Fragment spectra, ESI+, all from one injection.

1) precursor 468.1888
468.1870: 80 "C23H26N5O6+ precursor" / 387.0812: 3 / 385.0382: 3 / 345.1760: 23 /
344.1731: 100 / 344.1185: 3 / 343.0837: 3 / 331.1730: 4 /
326.0417: 2 / 291.1623: 3 / 290.1612: 15 / 275.1638: 3 /
269.1391: 3 / 264.1606: 4 "C15H22NO3+" / 247.1194: 13 "C12H15N4O2+" / 233.1009: 4 /
221.1045: 2 / 220.0952: 3 / 218.1313: 3 / 180.1042: 3 /
150.0934: 3 / 124.0778: 3 / 123.0926: 2 / 120.0812: 2 /
86.0984: 3
[M+H]+ of C23H25N5O6; a weak lead is COc1cc2nc(N3CCN(C(=O)C4COc5ccc(O)cc5O4)CC3)nc(N)c2cc1OC or something close to it. Likely class: Diazinanes. RT 217 s.
Candidates for C23H25N5O6 [M+H]+, with the chance of each: COc1cc2nc(N3CCN(C(=O)C4COc5ccc(O)cc5O4)CC3)nc(N)c2cc1OC, p=21% | COc1cc2nc(N3CCN(C(=O)C4COc5cc(O)ccc5O4)CC3)nc(N)c2cc1OC, p=20% | other, p=59%

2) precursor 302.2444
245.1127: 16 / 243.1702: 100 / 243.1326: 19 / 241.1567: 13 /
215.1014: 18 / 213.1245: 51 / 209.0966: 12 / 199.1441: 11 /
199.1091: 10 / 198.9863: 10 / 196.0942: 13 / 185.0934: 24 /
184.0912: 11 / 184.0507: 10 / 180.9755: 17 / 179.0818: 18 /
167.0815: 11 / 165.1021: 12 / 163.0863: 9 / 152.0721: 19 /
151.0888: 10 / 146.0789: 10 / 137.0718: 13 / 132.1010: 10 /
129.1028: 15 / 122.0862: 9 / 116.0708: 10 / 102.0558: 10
Mass differences fit C3H9N to 243.1702. Small ions: 129.1028 C6H13N2O+, 116.0708 C5H10NO2+, 102.0558 C4H8NO2+. RT 15 s.

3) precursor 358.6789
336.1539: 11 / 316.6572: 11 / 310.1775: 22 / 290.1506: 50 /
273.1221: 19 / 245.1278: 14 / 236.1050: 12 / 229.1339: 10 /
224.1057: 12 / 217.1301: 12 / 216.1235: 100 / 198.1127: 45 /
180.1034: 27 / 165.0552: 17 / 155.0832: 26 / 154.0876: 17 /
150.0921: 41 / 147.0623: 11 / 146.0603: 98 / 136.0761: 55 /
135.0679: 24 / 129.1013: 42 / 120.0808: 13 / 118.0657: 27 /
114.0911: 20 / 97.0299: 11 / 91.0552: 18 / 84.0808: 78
Small ions: 150.0921 C9H12NO+, 136.0761 C8H10NO+, 120.0808 C8H10N+, 118.0657 C8H8N+, 84.0808 C5H10N+. RT 170 s.

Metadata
Source: Homo sapiens
Instrument: maXis
Preparation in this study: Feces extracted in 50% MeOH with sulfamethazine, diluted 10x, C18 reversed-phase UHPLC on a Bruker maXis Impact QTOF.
Material: feces
Extract: 50% methanol
Treatment: no buffer
Clinical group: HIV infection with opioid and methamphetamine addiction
Method: C18 RP-UHPLC, Bruker maXis Impact
Project: SEED - HNRC MIBI HIV fecal samples 04042019
Keywords: CMI, SEED, HIV, fecal, Human
